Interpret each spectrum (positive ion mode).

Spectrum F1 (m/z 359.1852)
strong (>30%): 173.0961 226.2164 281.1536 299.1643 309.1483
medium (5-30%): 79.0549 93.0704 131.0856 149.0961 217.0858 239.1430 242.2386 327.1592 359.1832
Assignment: Neutral losses: CH4O to 327.1592, C2H4O2 to 299.1643. Peaks explained: 309.1483 C20H21O3+, 281.1536 C19H21O2+, 173.0961 C12H13O+. The ion is C21H27O5+. Retention time: 534 s.

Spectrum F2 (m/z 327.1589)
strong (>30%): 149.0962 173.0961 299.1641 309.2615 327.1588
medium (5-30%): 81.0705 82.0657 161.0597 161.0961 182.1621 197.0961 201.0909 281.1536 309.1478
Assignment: Neutral losses: CO to 299.1641, CH2O2 to 281.1536. By mass alone: 173.0961 C12H13O+, 161.0961 C11H13O+, 149.0962 C10H13O+, 82.0657 C5H8N+, 81.0705 C6H9+. Retention time: 535 s.

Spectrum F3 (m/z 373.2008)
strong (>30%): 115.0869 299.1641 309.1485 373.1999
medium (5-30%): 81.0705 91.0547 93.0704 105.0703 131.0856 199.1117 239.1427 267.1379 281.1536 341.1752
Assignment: Neutral losses: CH4O to 341.1752. Fragments: 309.1485 C20H21O3+, 299.1641 C19H23O3+, 281.1536 C19H21O2+, 267.1379 C18H19O2+. The ion is C22H29O5+. Retention time: 537 s.

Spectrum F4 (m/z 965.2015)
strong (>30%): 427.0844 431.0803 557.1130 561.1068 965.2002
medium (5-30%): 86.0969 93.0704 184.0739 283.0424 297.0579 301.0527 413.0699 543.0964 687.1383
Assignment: By mass alone: 93.0704 C7H9+, 86.0969 C5H12N+. Retention time: 538 s.

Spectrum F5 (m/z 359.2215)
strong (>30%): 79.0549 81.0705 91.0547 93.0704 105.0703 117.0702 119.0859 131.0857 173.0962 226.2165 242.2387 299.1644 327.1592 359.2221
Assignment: Main product ions: 173.0962 C12H13O+, 131.0857 C10H11+, 93.0704 C7H9+, 91.0547 C7H7+. Ion C22H31O4+, likely [M+H]+ of C22H30O4; structure open. Retention time: 540 s.
Candidates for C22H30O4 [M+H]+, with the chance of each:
0.23 Canrenoic acid, CC12CCC(=O)C=C1C=CC1C2CCC2(C)C1CCC2(O)CCC(=O)O
0.04 13-epi-13-J4-NeuroP, CCC1C(=O)C=CC1C=CC(O)CC=CCC=CCC=CCCC(=O)O
0.73 none of these

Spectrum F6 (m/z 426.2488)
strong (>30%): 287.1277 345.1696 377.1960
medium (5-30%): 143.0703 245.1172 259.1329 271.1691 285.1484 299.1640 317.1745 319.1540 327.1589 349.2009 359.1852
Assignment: Fragment formulas: 377.1960 C21H29O6+, 345.1696 C20H25O5+. Ion C22H36NO7+, likely [M+NH4]+ of C22H32O7; structure open. Retention time: 542 s.

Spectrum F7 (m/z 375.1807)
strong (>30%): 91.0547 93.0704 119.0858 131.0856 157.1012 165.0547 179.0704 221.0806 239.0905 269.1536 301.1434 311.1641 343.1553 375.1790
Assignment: Neutral losses: CH4O to 343.1553. Tentative composition C21H27O6+. Possibly formed in the source. Retention time: 543 s.

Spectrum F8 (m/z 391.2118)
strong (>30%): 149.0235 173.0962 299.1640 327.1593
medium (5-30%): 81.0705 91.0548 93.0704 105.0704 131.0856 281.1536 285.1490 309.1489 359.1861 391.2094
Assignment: Neutral losses: CH4O to 359.1861. Peaks explained: 359.1861 C21H27O5+, 327.1593 C20H23O4+, 299.1640 C19H23O3+, 281.1536 C19H21O2+, 173.0962 C12H13O+, 149.0235 C8H5O3+. Ion C22H31O6+, likely [M+H]+ of C22H30O6; structure open. Retention time: 546 s.

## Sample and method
Source given for the study: Lingulodinium
Instrument: Q Exactive
Setting: coastal pier, red tide bloom
Method: positive mode
Material: seawater dissolved organic matter (PPL extracted)
Title: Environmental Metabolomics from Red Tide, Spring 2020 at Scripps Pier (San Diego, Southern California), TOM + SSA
